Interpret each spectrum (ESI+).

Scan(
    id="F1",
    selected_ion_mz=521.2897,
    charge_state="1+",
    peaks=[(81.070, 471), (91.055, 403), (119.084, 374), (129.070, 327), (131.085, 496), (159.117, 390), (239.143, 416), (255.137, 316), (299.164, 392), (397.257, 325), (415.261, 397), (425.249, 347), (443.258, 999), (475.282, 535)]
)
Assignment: The ion is C32H41O6+. This scan alone may not settle the call. Observed at 669 s.

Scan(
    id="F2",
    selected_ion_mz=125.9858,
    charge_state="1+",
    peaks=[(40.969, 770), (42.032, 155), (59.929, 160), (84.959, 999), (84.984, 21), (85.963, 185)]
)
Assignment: Likely inorganic or metal-containing ion. Observed at 675 s.

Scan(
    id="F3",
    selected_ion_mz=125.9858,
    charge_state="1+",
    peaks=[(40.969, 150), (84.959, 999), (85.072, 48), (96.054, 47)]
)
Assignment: Likely inorganic or metal-containing ion. Observed at 668 s.

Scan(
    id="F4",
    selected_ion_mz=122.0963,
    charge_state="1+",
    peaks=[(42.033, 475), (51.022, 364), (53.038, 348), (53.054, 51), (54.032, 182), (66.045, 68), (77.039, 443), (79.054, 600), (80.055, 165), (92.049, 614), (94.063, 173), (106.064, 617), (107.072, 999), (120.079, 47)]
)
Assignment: Ion C8H12N+, likely [M+H]+ of C8H11N; structure open. This scan alone may not settle the call. Observed at 671 s.
Peaks:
- 42.033: C2H4N+ (loss of C6H8)
- 51.022: C4H3+ (loss of C4H9N)
- 53.038: C4H5+ (loss of C4H7N)
- 77.039: C6H5+ (loss of C2H7N)
- 79.054: C6H7+ (loss of C2H5N)
- 92.049: C6H6N+ (loss of C2H6)
- 106.064: C7H8N+ (loss of CH4)
- 107.072: C7H9N+•
Ranked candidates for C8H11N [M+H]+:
- 2,4,6-Trimethylpyridine, Cc1cc(C)nc(C)c1 0.26
- 2,3,6-trimethylpyridine, Cc1ccc(C)c(C)n1 0.06
- 2,3,5-Trimethylpyridine, Cc1cnc(C)c(C)c1 0.04
- not listed 0.64

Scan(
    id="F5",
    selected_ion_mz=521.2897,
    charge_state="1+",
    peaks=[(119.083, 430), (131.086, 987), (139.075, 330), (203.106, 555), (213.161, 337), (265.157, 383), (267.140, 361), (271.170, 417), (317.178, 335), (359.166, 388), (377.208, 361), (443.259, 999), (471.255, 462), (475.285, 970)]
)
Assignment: The ion is C32H41O6+. This scan alone may not settle the call. Observed at 673 s.

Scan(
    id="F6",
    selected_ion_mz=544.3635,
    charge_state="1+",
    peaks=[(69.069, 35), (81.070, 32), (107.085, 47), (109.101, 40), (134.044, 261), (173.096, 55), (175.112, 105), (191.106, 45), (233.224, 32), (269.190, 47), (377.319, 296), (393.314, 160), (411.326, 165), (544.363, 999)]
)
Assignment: Tentative composition C32H50NO6+. Observed at 680 s.
Peaks:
- 69.069: C5H9+
- 81.070: C6H9+
- 107.085: C8H11+
- 109.101: C8H13+
- 134.044: C4H8NO4+
- 173.096: C12H13O+
- 175.112: C12H15O+
- 191.106: C12H15O2+
- 269.190: C19H25O+
- 377.319: C28H41+ (loss of C4H9NO6)
- 393.314: C28H41O+ (loss of C4H9NO5)
- 411.326: C28H43O2+ (loss of C4H7NO4)
- 544.363: C32H50NO6+ (precursor)

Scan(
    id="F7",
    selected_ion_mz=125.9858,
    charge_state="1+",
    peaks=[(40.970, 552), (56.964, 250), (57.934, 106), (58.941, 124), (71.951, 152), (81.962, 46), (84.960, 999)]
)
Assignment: Likely inorganic or metal-containing ion. Observed at 669 s.

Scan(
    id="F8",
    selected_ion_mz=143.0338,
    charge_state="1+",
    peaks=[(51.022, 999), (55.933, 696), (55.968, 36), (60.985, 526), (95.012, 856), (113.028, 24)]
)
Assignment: Ion C6H7O4+, likely [M+H]+ of C6H6O4; structure open. Observed at 665 s.
Peaks:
- 51.022: C4H3+ (loss of C2H4O4)
- 95.012: C5H3O2+ (loss of CH4O2)
Ranked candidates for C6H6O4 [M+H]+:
- 5-hydroxymethyl-2-furancarboxylic acid, O=C(O)c1ccc(CO)o1 0.17
- hydroxymethyl furan-2-carboxylate, O=C(OCO)c1ccco1 0.15
- not listed 0.68

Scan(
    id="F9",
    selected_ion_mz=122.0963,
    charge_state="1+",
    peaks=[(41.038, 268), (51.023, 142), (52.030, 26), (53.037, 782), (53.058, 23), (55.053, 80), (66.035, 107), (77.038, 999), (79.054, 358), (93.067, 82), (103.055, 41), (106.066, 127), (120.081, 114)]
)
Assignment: The ion is C8H12N+. This scan alone may not settle the call. Observed at 667 s.
Peaks:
- 41.038: C3H5+ (loss of C5H7N)
- 51.023: C4H3+ (loss of C4H9N)
- 77.038: C6H5+ (loss of C2H7N)
- 79.054: C6H7+ (loss of C2H5N)

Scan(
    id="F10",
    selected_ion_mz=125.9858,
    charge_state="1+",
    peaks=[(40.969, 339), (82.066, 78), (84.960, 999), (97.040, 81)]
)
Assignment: Likely inorganic or metal-containing ion. Observed at 672 s.

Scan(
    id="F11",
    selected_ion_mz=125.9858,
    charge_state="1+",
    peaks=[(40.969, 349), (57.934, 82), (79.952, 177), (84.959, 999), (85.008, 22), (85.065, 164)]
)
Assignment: Likely inorganic or metal-containing ion. This scan alone may not settle the call. Observed at 671 s.

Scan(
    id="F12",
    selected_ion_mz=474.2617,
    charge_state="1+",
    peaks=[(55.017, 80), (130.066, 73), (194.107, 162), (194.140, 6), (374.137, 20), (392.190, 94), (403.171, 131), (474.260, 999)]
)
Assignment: Ion C28H37NNaO4+, likely [M+Na]+ of C28H37NO4; structure open. Another ion of the same compound would help confirm this. Observed at 683 s.
Peaks:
- 55.017: C3H3O+
- 130.066: C9H8N+
- 374.137: C21H21NNaO4+ (loss of C7H16)
- 474.260: C28H37NNaO4+ (precursor)

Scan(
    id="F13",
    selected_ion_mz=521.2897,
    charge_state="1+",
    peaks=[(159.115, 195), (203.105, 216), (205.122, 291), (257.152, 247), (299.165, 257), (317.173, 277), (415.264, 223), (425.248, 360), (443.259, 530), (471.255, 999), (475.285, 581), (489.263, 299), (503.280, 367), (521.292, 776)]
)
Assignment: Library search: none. No confident formula. Precursor loses H2O to 503.280, CH4O to 489.263, CH2O2 to 475.285. Observed at 673 s.

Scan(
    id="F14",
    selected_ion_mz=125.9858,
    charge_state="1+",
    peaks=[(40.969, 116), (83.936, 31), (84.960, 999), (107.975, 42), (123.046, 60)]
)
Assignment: Likely inorganic or metal-containing ion. Observed at 669 s.

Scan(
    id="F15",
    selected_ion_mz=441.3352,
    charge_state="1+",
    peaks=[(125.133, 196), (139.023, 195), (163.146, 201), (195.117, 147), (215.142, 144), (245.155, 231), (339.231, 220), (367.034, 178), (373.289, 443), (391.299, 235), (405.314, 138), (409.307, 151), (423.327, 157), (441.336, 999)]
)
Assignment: The ion is C29H45O3+. Observed at 677 s.

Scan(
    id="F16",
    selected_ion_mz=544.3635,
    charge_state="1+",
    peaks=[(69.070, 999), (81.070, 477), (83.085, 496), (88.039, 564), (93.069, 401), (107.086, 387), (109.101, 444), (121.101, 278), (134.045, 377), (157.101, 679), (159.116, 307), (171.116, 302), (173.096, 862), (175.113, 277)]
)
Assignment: Ion C32H50NO6+, likely [M+H]+ of C32H49NO6; structure open. Observed at 682 s.
Peaks:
- 69.070: C5H9+
- 81.070: C6H9+
- 83.085: C6H11+
- 88.039: C3H6NO2+
- 93.069: C7H9+
- 107.086: C8H11+
- 109.101: C8H13+
- 121.101: C9H13+
- 134.045: C4H8NO4+
- 157.101: C12H13+
- 159.116: C12H15+
- 171.116: C13H15+
- 173.096: C12H13O+

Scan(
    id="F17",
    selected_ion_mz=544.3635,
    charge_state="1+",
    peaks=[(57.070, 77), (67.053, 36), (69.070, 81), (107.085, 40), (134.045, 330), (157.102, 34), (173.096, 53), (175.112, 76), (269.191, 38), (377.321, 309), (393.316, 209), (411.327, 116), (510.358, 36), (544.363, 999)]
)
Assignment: Tentative composition C32H50NO6+. Observed at 682 s.
Peaks:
- 57.070: C4H9+
- 67.053: C5H7+
- 69.070: C5H9+
- 107.085: C8H11+
- 134.045: C4H8NO4+
- 173.096: C12H13O+
- 175.112: C12H15O+
- 377.321: C28H41+ (loss of C4H9NO6)
- 393.316: C28H41O+ (loss of C4H9NO5)
- 544.363: C32H50NO6+ (precursor)

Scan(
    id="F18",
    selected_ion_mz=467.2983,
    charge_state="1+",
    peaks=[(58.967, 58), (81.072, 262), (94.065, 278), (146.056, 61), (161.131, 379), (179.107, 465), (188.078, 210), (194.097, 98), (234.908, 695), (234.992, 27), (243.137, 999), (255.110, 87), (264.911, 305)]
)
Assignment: Tentative composition C24H44NaO7+. Another ion of the same compound would help confirm this. Observed at 680 s.
Peaks:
- 161.131: C12H17+
- 179.107: C11H15O2+
- 243.137: C16H19O2+

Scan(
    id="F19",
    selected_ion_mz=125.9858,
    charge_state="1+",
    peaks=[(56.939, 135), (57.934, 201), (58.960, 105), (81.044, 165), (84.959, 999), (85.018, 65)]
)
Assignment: Likely inorganic or metal-containing ion. Observed at 671 s.

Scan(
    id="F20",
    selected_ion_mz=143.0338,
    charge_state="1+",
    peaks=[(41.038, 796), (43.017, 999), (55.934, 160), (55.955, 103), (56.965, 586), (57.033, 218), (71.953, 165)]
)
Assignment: Tentative composition C6H7O4+. Observed at 674 s.
Peaks:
- 41.038: C3H5+ (loss of C3H2O4)
- 43.017: C2H3O+ (loss of C4H4O3)
- 57.033: C3H5O+ (loss of C3H2O3)

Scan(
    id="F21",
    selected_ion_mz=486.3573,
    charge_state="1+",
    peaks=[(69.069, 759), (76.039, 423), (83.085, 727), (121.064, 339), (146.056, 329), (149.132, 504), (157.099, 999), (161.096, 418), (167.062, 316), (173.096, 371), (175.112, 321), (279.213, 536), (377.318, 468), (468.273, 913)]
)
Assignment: Tentative composition C30H48NO4+. Observed at 682 s.

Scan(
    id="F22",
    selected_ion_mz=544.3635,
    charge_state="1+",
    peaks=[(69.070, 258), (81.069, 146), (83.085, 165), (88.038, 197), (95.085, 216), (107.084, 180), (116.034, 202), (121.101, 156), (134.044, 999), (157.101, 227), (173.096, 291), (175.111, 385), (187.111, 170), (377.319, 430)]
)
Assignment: Ion C32H50NO6+, likely [M+H]+ of C32H49NO6; structure open. Observed at 679 s.
Peaks:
- 69.070: C5H9+
- 81.069: C6H9+
- 83.085: C6H11+
- 88.038: C3H6NO2+
- 95.085: C7H11+
- 107.084: C8H11+
- 116.034: C4H6NO3+
- 121.101: C9H13+
- 134.044: C4H8NO4+
- 157.101: C12H13+
- 173.096: C12H13O+
- 175.111: C12H15O+
- 187.111: C13H15O+
- 377.319: C28H41+ (loss of C4H9NO6)

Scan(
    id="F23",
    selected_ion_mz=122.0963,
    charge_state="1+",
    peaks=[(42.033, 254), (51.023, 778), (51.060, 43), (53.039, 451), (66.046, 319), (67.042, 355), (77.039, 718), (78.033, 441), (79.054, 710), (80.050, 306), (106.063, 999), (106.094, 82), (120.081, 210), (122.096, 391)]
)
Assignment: Ion C8H12N+, likely [M+H]+ of C8H11N; structure open. Likely class: Pyridines and derivatives. Observed at 676 s.
Peaks:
- 42.033: C2H4N+ (loss of C6H8)
- 51.023: C4H3+ (loss of C4H9N)
- 53.039: C4H5+ (loss of C4H7N)
- 77.039: C6H5+ (loss of C2H7N)
- 78.033: C5H4N+ (loss of C3H8)
- 79.054: C6H7+ (loss of C2H5N)
- 80.050: C5H6N+ (loss of C3H6)
- 122.096: C8H12N+ (precursor)
Ranked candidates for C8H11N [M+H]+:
- 2,4,6-Trimethylpyridine, Cc1cc(C)nc(C)c1 0.28
- 2,3,6-trimethylpyridine, Cc1ccc(C)c(C)n1 0.06
- 2,3,5-Trimethylpyridine, Cc1cnc(C)c(C)c1 0.04
- not listed 0.62

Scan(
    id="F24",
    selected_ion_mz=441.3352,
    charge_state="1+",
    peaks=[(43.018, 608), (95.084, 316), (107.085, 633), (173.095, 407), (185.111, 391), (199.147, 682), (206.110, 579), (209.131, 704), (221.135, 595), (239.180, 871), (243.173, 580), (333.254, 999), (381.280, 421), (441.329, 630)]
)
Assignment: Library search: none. No confident formula. By mass alone: 43.018 C2H3O+. Observed at 677 s.

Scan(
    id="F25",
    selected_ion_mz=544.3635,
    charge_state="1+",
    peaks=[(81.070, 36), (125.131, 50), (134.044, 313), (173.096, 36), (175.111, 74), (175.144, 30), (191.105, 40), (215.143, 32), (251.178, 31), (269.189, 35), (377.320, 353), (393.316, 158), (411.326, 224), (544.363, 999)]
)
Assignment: Tentative composition C32H50NO6+. Observed at 678 s.
Peaks:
- 81.070: C6H9+
- 134.044: C4H8NO4+
- 173.096: C12H13O+
- 175.111: C12H15O+
- 215.143: C15H19O+
- 269.189: C19H25O+
- 377.320: C28H41+ (loss of C4H9NO6)
- 393.316: C28H41O+ (loss of C4H9NO5)
- 411.326: C28H43O2+ (loss of C4H7NO4)
- 544.363: C32H50NO6+ (precursor)

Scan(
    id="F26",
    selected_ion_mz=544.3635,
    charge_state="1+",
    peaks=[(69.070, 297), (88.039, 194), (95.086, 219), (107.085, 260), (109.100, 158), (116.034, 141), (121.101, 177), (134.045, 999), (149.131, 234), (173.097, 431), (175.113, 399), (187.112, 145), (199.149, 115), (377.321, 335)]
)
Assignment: Ion C32H50NO6+, likely [M+H]+ of C32H49NO6; structure open. Observed at 682 s.
Peaks:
- 69.070: C5H9+
- 88.039: C3H6NO2+
- 95.086: C7H11+
- 107.085: C8H11+
- 109.100: C8H13+
- 116.034: C4H6NO3+
- 121.101: C9H13+
- 134.045: C4H8NO4+
- 149.131: C11H17+
- 199.149: C15H19+

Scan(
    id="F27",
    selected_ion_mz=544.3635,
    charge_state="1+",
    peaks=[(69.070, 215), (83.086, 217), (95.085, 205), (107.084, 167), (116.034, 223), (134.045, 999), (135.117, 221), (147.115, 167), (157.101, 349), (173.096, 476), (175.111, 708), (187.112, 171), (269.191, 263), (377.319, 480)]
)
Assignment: Ion C32H50NO6+, likely [M+H]+ of C32H49NO6; structure open. Observed at 684 s.
Peaks:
- 69.070: C5H9+
- 83.086: C6H11+
- 95.085: C7H11+
- 107.084: C8H11+
- 116.034: C4H6NO3+
- 134.045: C4H8NO4+
- 135.117: C10H15+
- 157.101: C12H13+
- 173.096: C12H13O+
- 175.111: C12H15O+
- 187.112: C13H15O+
- 377.319: C28H41+ (loss of C4H9NO6)

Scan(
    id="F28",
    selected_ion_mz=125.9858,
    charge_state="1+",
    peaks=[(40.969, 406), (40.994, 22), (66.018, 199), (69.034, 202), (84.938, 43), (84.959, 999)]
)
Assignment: Likely inorganic or metal-containing ion. Observed at 668 s.

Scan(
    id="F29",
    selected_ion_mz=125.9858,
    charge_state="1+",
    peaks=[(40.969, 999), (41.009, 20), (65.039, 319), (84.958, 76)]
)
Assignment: Likely inorganic or metal-containing ion. Observed at 667 s.

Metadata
Organism: Aspergillus section Flavi
MS platform: Agilent Quadrupole Time-of-Flight LC/MS
Sample: extract: isopropanol:ethyl acetate (1:3) with 1% formic acid; material: agar culture plugs; time: 7 days; medium: Czapek yeast agar (CYA)
Study: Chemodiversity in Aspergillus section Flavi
